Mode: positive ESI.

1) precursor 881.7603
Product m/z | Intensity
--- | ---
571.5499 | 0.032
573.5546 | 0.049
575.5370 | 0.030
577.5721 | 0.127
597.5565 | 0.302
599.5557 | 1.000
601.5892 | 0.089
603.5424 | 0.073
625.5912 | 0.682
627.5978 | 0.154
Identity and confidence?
Composition C55H102NaO6+; not identified further. This scan alone may not settle the call. Observed at 28.4 min.

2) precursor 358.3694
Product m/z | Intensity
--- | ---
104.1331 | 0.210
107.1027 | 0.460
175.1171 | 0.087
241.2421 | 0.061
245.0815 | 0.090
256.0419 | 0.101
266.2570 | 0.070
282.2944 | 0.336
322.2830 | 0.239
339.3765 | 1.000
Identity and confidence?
Composition C22H48NO2+; not identified further. Observed at 28.4 min.

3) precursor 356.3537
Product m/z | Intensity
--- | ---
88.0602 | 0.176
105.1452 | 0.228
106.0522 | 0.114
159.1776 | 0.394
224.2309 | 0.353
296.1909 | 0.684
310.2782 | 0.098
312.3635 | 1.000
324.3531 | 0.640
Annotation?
Composition C22H46NO2+; not identified further. Much of the strong signal is not assigned to this ion. Observed at 28.4 min.

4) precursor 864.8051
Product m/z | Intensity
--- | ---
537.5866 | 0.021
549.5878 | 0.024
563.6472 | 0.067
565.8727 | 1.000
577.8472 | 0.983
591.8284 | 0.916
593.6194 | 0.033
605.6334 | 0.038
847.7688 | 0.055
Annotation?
Tentative composition C54H106NO6+. Much of the strong signal is not assigned to this ion. Observed at 28.4 min.

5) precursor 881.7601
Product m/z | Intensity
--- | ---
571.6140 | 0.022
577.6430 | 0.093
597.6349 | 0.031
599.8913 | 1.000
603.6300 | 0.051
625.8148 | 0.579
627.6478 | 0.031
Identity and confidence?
Composition C55H102NaO6+; not identified further. This scan alone may not settle the call. Much of the strong signal is not assigned to this ion. Observed at 28.2 min.

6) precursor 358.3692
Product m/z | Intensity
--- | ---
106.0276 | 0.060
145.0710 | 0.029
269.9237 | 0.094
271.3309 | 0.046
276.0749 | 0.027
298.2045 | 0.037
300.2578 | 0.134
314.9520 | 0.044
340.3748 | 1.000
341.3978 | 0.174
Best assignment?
Tentative composition C22H48NO2+. Observed at 28.3 min.

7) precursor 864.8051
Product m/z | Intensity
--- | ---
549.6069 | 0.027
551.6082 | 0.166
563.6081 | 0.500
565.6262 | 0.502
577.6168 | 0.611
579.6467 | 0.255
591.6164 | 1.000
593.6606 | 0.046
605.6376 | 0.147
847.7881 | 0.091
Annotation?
Composition C54H106NO6+; not identified further. This scan alone may not settle the call. Observed at 28.5 min.

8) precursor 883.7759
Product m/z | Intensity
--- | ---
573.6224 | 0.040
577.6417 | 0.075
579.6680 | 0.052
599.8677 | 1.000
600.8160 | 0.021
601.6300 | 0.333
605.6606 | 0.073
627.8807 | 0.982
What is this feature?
Composition C55H104NaO6+; not identified further. This scan alone may not settle the call. Much of the strong signal is not assigned to this ion. Observed at 28.7 min.

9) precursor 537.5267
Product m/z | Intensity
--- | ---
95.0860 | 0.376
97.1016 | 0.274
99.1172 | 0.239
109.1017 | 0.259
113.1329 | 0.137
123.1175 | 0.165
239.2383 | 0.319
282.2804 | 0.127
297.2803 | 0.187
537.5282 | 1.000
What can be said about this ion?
Candidate ion formulas, none certain: C35H69O3+ 0.84. If right, neutral C35H68O3, [M+H]+. Fragments with one fitting formula: 109.1017 C8H13+, 97.1016 C7H13+, 95.0860 C7H11+. Observed at 28.6 min.

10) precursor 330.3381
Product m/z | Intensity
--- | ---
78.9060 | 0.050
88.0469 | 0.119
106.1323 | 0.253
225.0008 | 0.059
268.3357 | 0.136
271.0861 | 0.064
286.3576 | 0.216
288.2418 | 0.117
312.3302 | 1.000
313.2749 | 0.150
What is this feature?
Tentative composition C20H44NO2+. Observed at 28.3 min.

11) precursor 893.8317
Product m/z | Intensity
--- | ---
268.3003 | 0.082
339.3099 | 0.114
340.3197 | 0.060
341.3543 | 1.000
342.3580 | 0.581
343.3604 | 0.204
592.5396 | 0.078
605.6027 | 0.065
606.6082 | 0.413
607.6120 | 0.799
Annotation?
Tentative composition C55H109N2O6+. Another ion of the same compound would help confirm this. Observed at 28.7 min.

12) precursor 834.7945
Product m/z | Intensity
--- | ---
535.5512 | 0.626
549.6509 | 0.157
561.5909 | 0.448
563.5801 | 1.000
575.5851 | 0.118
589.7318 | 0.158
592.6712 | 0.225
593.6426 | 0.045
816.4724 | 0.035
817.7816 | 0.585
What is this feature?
Tentative composition C53H104NO5+. Observed at 28.5 min.

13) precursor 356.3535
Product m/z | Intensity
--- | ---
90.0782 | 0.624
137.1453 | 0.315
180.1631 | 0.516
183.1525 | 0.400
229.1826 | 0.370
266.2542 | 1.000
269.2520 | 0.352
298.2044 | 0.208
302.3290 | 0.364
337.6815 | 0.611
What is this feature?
Tentative composition C22H46NO2+. Observed at 28.2 min.

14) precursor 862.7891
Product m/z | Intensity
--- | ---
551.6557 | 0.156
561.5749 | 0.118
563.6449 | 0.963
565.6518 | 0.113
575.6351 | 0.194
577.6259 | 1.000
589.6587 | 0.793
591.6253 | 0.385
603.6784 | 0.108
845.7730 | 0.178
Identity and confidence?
Tentative composition C54H104NO6+. This scan alone may not settle the call. Observed at 28.1 min.

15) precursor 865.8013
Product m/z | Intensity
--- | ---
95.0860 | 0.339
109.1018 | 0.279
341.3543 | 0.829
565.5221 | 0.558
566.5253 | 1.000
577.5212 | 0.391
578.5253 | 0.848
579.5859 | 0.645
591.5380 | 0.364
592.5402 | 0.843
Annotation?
Tentative composition C53H105N2O6+. This scan alone may not settle the call. Confidence 0.77. Observed at 28.3 min.

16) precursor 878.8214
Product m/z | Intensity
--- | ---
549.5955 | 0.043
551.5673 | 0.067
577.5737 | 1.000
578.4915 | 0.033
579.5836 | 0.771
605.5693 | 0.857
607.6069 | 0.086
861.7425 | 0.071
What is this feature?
Tentative composition C55H108NO6+. Observed at 28.8 min.

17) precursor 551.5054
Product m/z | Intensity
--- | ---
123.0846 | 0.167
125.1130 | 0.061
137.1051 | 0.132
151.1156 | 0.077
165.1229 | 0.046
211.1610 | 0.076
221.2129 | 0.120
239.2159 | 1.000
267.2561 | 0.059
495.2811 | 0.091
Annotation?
Composition C35H67O4+; not identified further. This scan alone may not settle the call. Much of the strong signal is not assigned to this ion. Observed at 28.3 min.

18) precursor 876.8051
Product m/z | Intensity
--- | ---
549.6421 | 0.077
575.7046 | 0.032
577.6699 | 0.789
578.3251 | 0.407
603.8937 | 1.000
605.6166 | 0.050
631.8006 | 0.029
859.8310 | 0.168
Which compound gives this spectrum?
Tentative composition C55H106NO6+. Much of the strong signal is not assigned to this ion. Observed at 28.2 min.

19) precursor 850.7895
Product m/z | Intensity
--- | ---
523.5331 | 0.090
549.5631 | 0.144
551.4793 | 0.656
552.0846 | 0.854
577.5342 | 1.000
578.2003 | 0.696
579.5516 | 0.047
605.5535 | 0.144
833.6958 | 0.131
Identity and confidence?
Tentative composition C53H104NO6+. Much of the strong signal is not assigned to this ion. Observed at 28.2 min.

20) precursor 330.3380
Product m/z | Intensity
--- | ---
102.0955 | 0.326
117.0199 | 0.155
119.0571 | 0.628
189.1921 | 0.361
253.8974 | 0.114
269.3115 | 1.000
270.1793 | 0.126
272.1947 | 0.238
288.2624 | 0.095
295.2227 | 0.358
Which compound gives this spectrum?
Tentative composition C20H44NO2+. Much of the strong signal is not assigned to this ion. Observed at 28.2 min.

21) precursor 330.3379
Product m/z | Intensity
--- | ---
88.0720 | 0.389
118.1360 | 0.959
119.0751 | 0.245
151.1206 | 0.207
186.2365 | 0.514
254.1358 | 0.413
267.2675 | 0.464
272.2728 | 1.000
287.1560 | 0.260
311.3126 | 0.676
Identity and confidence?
Composition C20H44NO2+; not identified further. Much of the strong signal is not assigned to this ion. Observed at 28.6 min.

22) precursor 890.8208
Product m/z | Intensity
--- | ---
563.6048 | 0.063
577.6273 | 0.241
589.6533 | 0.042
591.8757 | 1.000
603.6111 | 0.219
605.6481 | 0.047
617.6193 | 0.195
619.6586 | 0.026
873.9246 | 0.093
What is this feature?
Tentative composition C56H108NO6+. This scan alone may not settle the call. Much of the strong signal is not assigned to this ion. Observed at 28.4 min.

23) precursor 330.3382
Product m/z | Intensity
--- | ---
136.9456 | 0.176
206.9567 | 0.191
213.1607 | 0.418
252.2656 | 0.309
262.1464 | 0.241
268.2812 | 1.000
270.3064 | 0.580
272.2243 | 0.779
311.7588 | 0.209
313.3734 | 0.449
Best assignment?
Tentative composition C20H44NO2+. Much of the strong signal is not assigned to this ion. Observed at 28.8 min.

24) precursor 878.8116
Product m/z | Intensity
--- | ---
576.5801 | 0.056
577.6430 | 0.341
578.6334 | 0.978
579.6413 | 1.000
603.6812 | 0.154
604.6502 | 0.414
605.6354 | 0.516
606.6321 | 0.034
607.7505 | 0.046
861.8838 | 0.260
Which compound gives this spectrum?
Tentative composition C55H106NO6+. What was isolated is the M+2 isotope of that ion. Observed at 28.2 min.

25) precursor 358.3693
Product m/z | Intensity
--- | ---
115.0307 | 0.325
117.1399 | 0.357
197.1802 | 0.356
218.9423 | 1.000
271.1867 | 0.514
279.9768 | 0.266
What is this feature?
Tentative composition C22H48NO2+. Much of the strong signal is not assigned to this ion. Observed at 28.8 min.

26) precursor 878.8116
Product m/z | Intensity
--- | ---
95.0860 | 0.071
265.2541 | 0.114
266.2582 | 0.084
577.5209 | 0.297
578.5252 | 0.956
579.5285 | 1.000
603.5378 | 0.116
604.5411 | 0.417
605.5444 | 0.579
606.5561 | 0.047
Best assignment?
Tentative composition C55H106NO6+. What was isolated is the M+2 isotope of that ion. Observed at 28.2 min.

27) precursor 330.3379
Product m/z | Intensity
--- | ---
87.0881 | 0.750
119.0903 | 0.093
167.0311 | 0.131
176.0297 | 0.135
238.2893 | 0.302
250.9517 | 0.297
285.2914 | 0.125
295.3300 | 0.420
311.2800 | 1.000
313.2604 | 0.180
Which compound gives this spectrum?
Tentative composition C20H44NO2+. Much of the strong signal is not assigned to this ion. Observed at 28.5 min.

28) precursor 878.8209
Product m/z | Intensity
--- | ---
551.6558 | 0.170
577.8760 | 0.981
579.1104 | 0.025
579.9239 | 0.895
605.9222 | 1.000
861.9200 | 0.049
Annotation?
Tentative composition C55H108NO6+. Much of the strong signal is not assigned to this ion. Observed at 28.7 min.

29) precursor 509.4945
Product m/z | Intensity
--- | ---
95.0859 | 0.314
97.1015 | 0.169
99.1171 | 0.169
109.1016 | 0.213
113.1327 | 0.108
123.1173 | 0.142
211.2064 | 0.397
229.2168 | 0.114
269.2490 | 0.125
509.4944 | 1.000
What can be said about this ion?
Tentative composition C33H65O3+. Confidence 0.81. Observed at 28.6 min.

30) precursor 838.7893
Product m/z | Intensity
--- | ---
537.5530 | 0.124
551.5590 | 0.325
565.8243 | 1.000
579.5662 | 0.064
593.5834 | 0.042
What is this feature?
Tentative composition C52H104NO6+. Much of the strong signal is not assigned to this ion. Observed at 28.4 min.

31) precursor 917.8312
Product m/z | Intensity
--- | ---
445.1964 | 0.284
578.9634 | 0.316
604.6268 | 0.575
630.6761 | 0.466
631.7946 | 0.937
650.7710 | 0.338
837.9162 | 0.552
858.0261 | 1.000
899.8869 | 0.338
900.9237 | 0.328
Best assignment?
Tentative composition C57H109N2O6+. Another ion of the same compound would help confirm this. Observed at 28.2 min.

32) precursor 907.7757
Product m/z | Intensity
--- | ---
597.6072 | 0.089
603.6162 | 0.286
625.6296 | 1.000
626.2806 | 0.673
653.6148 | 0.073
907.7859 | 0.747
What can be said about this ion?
Tentative composition C57H104NaO6+. Observed at 28.2 min.

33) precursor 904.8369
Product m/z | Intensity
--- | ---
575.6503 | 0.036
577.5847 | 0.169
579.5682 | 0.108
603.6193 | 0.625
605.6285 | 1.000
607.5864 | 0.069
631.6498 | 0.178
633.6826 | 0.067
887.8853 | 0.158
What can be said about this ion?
Tentative composition C57H110NO6+. Observed at 28.8 min.

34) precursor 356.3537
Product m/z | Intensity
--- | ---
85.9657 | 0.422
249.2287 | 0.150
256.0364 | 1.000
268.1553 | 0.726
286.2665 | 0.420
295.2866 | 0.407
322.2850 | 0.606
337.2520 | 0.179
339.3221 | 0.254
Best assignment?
Composition C22H46NO2+; not identified further. Much of the strong signal is not assigned to this ion. Observed at 28.7 min.

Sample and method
Organism or sample type: Homo sapiens
Acquired on: LTQ Orbitrap Velos
Study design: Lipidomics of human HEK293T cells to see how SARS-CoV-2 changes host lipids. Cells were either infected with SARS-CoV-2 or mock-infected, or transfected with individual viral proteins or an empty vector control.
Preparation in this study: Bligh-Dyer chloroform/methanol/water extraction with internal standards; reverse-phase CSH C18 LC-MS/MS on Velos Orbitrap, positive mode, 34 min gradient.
Time: 48 h
Strain: HEK293T
Material: cells
Treatment: viral protein NSP5 C145A mutant plasmid
Project: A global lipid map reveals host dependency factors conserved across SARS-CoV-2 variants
